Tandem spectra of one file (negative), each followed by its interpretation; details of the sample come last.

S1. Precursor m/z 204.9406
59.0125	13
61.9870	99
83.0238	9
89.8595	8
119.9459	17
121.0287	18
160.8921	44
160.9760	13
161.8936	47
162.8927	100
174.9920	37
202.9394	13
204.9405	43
Likely inorganic or metal-containing ion. (p = 0.80). RT 13.5 min. Energy setting: 24.

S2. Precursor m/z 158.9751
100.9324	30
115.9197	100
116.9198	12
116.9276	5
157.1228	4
Likely inorganic or metal-containing ion. (p = 0.80). RT 13.5 min. Energy setting: 24.

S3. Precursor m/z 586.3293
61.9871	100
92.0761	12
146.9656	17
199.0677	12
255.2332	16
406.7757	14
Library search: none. Tentative formulas, best first: C26H54NO9P2-, score 0.28. RT 13.5 min. Energy setting: 24.

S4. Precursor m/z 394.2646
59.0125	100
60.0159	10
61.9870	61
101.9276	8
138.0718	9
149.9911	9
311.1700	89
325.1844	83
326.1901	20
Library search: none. Tentative formulas, best first: C19H40NO5S-, score 0.10. RT 13.5 min. Energy setting: 24.

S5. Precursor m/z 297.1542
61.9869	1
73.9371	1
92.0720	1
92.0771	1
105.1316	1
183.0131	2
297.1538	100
Ion formula C16H25O3S-; adduct and structure open. RT 13.5 min. Energy setting: 24.

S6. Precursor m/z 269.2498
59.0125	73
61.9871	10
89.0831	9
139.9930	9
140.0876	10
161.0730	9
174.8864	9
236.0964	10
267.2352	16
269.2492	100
Ion formula C17H33O2-; adduct and structure open. The spectrum may be mixed. RT 13.5 min. Energy setting: 24.

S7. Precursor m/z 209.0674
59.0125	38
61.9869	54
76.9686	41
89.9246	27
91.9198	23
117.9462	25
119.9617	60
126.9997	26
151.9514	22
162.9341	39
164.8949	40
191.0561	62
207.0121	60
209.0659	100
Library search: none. No formula scored well. Mass differences fit H2O to 191.0561. RT 13.5 min. Energy setting: 24.

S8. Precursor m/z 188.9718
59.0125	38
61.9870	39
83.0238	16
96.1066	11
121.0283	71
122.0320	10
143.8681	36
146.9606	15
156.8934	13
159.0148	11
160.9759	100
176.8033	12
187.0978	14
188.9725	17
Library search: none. No formula scored well. Mass differences fit CO to 160.9759, C2H2O to 146.9606. RT 13.6 min. Energy setting: 24.

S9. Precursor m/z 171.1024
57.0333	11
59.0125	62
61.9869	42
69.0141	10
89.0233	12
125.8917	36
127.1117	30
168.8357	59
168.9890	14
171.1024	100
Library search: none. No formula scored well. Mass differences fit CO2 to 127.1117. The spectrum may be mixed. RT 13.6 min. Energy setting: 24.

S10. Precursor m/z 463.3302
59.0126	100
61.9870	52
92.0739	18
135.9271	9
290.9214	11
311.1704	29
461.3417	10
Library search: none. Tentative formulas, best first: C25H43N4O4-, score 0.08. RT 13.6 min. Energy setting: 24.

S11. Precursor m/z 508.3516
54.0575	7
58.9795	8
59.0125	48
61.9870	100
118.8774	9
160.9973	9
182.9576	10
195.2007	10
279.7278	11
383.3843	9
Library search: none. Tentative formulas, best first: C25H50NO9-, score 0.35. RT 13.6 min. Energy setting: 24.

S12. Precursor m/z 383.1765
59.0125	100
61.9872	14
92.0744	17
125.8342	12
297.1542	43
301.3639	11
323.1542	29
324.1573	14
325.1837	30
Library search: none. No formula scored well. Mass differences fit C2H4O2 to 323.1542. RT 13.6 min. Energy setting: 24.

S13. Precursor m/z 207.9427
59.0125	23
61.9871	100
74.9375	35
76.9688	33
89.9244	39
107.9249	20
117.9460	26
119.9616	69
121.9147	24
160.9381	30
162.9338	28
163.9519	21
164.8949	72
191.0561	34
Likely inorganic or metal-containing ion. (p = 0.80). RT 13.6 min. Energy setting: 24.

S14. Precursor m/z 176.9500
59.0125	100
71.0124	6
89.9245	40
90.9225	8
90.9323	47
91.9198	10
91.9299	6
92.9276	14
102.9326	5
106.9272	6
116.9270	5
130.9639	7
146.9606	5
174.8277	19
Likely inorganic or metal-containing ion. (p = 0.80). RT 13.6 min. Energy setting: 24.

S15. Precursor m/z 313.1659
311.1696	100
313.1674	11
Tentative composition C17H27O3S-. What was isolated is the M+2 isotope of that ion. (p = 0.76). RT 13.6 min. Energy setting: 24.

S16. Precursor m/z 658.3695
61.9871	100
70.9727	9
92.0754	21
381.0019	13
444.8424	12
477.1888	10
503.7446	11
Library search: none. Tentative formulas, best first: C33H57NO10P-, score 0.30. RT 13.6 min. Energy setting: 24.

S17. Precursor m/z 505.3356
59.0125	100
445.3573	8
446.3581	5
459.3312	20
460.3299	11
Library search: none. Tentative formulas, best first: C27H45N4O5-, score 0.10. The spectrum may be mixed. RT 13.6 min. Energy setting: 24.

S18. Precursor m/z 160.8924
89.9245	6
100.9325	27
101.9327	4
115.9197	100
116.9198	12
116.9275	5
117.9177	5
Likely inorganic or metal-containing ion. (p = 0.80) The spectrum may be mixed. RT 13.6 min. Energy setting: 24.

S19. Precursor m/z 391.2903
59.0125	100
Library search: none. Tentative formulas, best first: C21H43O4S-, score 0.28. RT 13.6 min. Energy setting: 24.

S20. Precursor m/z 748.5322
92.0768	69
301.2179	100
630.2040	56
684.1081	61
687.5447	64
Ion formula C43H75NO7P-; adduct and structure open. This scan alone may not settle the call. RT 13.6 min. Energy setting: 24.

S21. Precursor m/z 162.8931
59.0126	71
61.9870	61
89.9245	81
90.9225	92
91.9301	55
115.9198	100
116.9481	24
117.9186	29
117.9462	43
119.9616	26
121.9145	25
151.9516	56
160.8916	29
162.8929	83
Likely inorganic or metal-containing ion. (p = 0.80). RT 13.6 min. Energy setting: 24.

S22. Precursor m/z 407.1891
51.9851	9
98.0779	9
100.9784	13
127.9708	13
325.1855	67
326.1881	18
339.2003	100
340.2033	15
Tentative composition C20H32NaO5S-. Another ion of the same compound would help confirm this. (p = 0.61). RT 13.6 min. Energy setting: 24.

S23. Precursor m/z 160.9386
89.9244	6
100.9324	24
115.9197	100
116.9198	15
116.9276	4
Likely inorganic or metal-containing ion. (p = 0.80) The spectrum may be mixed. RT 13.6 min. Energy setting: 24.

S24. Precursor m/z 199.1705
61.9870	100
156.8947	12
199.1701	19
Likely inorganic or metal-containing ion. (p = 0.80) The spectrum may be mixed. RT 13.7 min. Energy setting: 24.

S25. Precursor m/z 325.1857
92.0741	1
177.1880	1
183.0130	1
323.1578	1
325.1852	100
Ion formula C18H29O3S-; adduct and structure open. This scan alone may not settle the call. RT 13.7 min. Energy setting: 24.

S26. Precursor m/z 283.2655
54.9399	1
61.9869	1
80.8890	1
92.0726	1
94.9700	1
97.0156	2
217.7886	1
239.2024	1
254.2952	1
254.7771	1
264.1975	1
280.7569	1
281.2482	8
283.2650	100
Ion formula C18H35O2-; adduct and structure open. This scan alone may not settle the call. RT 13.7 min. Energy setting: 24.

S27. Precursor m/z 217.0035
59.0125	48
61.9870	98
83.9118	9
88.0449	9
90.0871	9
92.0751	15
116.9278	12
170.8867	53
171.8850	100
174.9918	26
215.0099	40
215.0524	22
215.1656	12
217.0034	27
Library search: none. No formula scored well. The spectrum may be mixed. RT 13.7 min. Energy setting: 24.

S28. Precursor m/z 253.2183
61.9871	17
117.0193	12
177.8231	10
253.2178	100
Tentative composition C16H29O2-. RT 13.7 min. Energy setting: 24.

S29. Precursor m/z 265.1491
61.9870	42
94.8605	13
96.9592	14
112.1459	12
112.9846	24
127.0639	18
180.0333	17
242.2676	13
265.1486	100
Ion formula C12H25O4S-; adduct and structure open. This scan alone may not settle the call. Much of the strong signal is not assigned to this ion. RT 13.7 min. Energy setting: 24.

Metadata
Sample origin: Homo sapiens
Acquired on: Thermo Q Exactive Orbitrap
Genotype: IFITM3 overexpression
Material: cultured cells
Strain: K562
Sample: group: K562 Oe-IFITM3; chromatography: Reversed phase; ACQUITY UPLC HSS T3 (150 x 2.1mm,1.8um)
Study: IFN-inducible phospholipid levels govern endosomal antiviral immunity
